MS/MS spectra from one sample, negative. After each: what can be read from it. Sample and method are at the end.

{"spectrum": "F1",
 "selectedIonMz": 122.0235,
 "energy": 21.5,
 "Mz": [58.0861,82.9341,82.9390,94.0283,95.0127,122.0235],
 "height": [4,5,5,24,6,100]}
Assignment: Neutral losses: HCN to 95.0127, CO to 94.0283. Eluted at 2342 s.

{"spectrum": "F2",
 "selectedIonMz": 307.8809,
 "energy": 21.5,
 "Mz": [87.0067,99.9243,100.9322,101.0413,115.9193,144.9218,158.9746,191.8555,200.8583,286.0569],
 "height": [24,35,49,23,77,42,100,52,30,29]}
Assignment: Reads as inorganic or metal-containing ion. Eluted at 2358 s.

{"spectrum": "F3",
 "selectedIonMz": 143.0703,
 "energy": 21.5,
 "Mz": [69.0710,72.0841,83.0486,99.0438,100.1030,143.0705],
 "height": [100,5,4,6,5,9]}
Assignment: Neutral losses: C2H2O3 to 69.0710. The spectrum may be mixed. Eluted at 2252 s.

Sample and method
Source: Solanum lycopersicum
Acquired on: Thermo Q Exactive Plus Orbitrap
Study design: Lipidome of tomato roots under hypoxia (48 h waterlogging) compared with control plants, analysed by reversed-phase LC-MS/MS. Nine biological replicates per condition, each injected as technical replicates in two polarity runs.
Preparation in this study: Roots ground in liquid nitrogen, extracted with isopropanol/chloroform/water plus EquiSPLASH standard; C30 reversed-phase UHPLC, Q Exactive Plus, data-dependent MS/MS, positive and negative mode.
Sample: treatment: control (no waterlogging); extract: isopropanol/chloroform/methanol lipid extraction; strain: Moneymaker; method: C30 reversed phase, negative mode; material: roots
Title: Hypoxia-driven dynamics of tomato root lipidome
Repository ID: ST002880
